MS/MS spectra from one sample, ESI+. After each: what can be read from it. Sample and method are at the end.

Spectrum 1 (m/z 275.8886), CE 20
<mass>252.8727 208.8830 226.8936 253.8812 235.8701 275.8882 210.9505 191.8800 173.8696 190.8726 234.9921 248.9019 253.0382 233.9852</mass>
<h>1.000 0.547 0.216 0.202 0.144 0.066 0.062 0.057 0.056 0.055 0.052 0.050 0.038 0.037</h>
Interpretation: Likely inorganic or metal-containing ion.

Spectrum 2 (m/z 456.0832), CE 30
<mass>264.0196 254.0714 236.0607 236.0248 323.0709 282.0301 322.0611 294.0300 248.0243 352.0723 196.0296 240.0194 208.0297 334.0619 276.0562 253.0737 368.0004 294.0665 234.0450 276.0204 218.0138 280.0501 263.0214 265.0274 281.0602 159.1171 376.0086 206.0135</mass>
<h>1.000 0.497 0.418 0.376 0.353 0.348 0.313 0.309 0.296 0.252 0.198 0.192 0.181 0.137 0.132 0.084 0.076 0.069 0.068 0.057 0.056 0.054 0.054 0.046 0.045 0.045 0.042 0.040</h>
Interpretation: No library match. No formula scored well. Neutral losses: C6H10O5 to 294.0300.

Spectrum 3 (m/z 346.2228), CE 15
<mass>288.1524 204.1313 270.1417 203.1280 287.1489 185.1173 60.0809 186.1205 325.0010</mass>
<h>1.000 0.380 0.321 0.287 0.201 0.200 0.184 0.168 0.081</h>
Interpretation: Tentative composition C17H32NO6+. Some main peaks are unassigned, so the spectrum may be mixed.

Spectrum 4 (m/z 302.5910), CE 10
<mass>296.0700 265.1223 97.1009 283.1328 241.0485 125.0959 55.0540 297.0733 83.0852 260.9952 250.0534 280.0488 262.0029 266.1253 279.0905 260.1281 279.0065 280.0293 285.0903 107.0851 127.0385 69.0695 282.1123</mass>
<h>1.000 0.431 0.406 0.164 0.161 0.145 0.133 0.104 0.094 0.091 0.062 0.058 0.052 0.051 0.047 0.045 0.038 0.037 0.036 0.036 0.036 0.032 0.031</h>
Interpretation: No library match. No formula scored well. Small ions: 97.1009 C7H13+, 83.0852 C6H11+, 55.0540 C4H7+.

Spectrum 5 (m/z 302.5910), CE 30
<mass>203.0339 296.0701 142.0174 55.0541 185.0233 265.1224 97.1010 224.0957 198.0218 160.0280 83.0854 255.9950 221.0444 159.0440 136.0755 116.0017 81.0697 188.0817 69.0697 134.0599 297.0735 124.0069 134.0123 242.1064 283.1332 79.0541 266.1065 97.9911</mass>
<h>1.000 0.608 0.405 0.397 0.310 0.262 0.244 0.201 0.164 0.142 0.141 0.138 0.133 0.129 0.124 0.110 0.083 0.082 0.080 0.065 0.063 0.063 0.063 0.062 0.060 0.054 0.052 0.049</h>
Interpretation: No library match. No formula scored well. Small ions: 97.1010 C7H13+, 83.0854 C6H11+, 81.0697 C6H9+, 79.0541 C6H7+, 69.0697 C5H9+, 55.0541 C4H7+.

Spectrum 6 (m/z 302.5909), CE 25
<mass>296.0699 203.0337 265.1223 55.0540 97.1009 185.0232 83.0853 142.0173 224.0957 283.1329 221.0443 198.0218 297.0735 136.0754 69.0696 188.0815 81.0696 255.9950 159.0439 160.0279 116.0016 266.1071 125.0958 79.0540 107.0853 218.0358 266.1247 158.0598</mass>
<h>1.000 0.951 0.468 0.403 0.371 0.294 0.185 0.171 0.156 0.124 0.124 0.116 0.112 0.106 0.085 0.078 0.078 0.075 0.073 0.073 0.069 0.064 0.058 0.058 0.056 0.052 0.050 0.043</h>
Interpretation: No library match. No formula scored well. Small ions: 97.1009 C7H13+, 83.0853 C6H11+, 81.0696 C6H9+, 79.0540 C6H7+, 69.0696 C5H9+, 55.0540 C4H7+.

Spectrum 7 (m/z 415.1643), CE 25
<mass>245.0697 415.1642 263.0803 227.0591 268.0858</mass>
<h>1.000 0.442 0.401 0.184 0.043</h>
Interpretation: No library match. No formula scored well.

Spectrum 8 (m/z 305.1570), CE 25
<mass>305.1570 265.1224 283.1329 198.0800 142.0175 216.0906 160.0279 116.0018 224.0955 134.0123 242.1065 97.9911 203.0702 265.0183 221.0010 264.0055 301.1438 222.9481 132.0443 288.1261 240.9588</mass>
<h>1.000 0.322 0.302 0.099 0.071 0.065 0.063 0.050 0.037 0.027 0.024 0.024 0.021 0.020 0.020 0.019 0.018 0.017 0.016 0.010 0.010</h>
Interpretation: The ion is C12H26NaO7+. This ion alone may not settle the call.

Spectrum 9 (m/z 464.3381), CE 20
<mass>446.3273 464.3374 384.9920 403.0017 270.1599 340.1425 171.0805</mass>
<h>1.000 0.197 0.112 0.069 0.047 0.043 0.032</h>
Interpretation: C27H46NO5+; most likely C27H45NO5 as [M+H]+. No structure assigned. Likely class: Steroids and steroid derivatives.
Chance of each structure for C27H45NO5 [M+H]+: CC1CCC2N(C1)CC1C(C(O)CC3(O)C1CC1C3CC(O)C3CC(O)CCC31C)C2(C)O (0.28) | not listed (0.72)
Peak assignments: 446.3273: C27H44NO4+ | 464.3374: C27H46NO5+ (precursor)

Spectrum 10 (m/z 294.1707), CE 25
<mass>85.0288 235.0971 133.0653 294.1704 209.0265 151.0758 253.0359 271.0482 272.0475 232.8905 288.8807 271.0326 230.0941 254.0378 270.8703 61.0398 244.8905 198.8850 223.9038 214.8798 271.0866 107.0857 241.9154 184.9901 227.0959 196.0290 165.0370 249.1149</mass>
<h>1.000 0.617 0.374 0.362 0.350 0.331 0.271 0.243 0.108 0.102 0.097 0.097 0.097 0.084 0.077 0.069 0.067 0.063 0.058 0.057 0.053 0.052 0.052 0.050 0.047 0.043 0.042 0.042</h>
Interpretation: Tentative composition C16H24NO4+.
Peak assignments: 85.0288: C4H5O2+ | 107.0857: C8H11+ | 133.0653: C9H9O+ | 151.0758: C9H11O2+ | 235.0971: C13H15O4+ | 294.1704: C16H24NO4+ (precursor)

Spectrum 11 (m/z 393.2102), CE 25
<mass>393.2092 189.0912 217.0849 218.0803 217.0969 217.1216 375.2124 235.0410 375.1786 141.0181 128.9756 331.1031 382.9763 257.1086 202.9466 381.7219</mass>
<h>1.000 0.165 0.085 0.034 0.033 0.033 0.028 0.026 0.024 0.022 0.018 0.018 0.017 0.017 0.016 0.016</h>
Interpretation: The ion is C16H34NaO9+. This ion alone may not settle the call.

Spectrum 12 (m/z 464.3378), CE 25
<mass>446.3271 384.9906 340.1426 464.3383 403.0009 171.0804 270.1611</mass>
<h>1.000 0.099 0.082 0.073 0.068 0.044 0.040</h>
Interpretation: C27H46NO5+; most likely C27H45NO5 as [M+H]+. No structure assigned. Likely class: Steroids and steroid derivatives.
Chance of each structure for C27H45NO5 [M+H]+: CC1CCC2N(C1)CC1C(C(O)CC3(O)C1CC1C3CC(O)C3CC(O)CCC31C)C2(C)O (0.28) | not listed (0.72)
Peak assignments: 171.0804: C12H11O+ | 446.3271: C27H44NO4+ | 464.3383: C27H46NO5+ (precursor)

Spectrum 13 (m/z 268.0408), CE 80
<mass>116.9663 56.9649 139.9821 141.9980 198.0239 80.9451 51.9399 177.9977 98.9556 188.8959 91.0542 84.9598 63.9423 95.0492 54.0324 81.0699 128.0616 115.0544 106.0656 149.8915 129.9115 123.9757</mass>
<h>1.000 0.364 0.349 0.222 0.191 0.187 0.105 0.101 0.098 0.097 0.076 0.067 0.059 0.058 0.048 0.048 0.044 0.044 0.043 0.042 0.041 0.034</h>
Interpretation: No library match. No formula scored well.

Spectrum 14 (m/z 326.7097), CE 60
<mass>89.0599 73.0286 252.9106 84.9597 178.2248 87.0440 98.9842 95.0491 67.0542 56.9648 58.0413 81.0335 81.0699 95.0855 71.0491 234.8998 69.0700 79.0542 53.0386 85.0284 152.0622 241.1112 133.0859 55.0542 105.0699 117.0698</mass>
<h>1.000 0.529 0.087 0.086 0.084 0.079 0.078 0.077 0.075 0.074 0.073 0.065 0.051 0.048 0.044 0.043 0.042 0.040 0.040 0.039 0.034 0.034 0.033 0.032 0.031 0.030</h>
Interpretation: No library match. No formula scored well. Small ions: 95.0491 C6H7O+, 89.0599 C4H9O2+, 87.0440 C4H7O2+, 81.0699 C6H9+, 81.0335 C5H5O+, 73.0286 C3H5O2+, 67.0542 C5H7+. Often a marker: 89.0599 (polyethylene glycol unit); isomers are possible.

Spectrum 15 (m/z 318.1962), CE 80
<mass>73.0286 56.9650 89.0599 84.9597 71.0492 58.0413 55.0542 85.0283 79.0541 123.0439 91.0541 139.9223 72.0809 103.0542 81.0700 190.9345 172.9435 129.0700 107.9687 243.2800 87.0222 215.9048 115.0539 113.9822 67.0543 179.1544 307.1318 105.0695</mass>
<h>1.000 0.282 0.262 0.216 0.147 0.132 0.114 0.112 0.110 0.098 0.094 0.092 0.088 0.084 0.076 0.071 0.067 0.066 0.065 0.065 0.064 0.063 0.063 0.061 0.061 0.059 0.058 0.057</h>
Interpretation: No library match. No formula scored well. Small ions: 129.0700 C10H9+, 103.0542 C8H7+, 91.0541 C7H7+, 89.0599 C4H9O2+, 85.0283 C4H5O2+, 81.0700 C6H9+, 79.0541 C6H7+, 73.0286 C3H5O2+, 72.0809 C4H10N+, 71.0492 C4H7O+, 67.0543 C5H7+, 55.0542 C4H7+. Often a marker: 89.0599 (polyethylene glycol unit); isomers are possible.

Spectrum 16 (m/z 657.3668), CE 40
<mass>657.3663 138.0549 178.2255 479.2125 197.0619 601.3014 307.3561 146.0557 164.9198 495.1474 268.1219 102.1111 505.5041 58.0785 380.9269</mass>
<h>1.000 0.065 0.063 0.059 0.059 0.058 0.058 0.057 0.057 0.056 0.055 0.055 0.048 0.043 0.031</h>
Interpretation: Tentative composition C28H58NaO15+. This ion alone may not settle the call.

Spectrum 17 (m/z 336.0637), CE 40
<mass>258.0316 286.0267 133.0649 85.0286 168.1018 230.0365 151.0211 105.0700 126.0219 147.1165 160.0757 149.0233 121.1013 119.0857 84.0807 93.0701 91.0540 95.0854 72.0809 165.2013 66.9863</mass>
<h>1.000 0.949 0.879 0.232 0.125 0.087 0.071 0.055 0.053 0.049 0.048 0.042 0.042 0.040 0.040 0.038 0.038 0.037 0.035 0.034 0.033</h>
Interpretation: C16H15ClNO5+; most likely C16H14ClNO5 as [M+H]+. No structure assigned.
Chance of each structure for C16H14ClNO5 [M+H]+: COC(=O)c1c(C)nc(CO)c(C(=O)O)c1-c1ccccc1Cl (0.20) | COC(=O)c1c(-c2ccc(Cl)cc2)n(CC(=O)O)c(C)cc1=O (0.05) | not listed (0.75)
Peak assignments: 85.0286: C4H5O2+ | 105.0700: C8H9+ | 119.0857: C9H11+ | 133.0649: C9H9O+ | 149.0233: C8H5O3+ | 160.0757: C10H10NO+ | 230.0365: C13H9ClNO+ | 258.0316: C14H9ClNO2+ | 286.0267: C15H9ClNO3+

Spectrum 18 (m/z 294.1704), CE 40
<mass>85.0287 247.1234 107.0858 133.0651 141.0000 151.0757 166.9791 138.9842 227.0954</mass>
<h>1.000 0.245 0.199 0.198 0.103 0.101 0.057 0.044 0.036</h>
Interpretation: Tentative composition C16H24NO4+. A better scan would help confirm this.
Peak assignments: 85.0287: C4H5O2+ | 107.0858: C8H11+ | 133.0651: C9H9O+ | 151.0757: C9H11O2+

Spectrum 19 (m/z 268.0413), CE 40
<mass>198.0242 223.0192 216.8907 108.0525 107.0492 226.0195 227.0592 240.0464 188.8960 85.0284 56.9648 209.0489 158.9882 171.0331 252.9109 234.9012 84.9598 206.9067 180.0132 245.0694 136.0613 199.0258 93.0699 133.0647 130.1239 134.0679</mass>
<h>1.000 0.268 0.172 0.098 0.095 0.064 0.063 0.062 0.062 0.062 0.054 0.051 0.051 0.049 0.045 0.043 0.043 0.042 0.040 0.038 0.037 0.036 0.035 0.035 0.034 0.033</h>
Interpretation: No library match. No formula scored well. Neutral losses: CH3NO to 223.0192. Small ions: 85.0284 C4H5O2+.

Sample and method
Source given for the study: Homo sapiens
Data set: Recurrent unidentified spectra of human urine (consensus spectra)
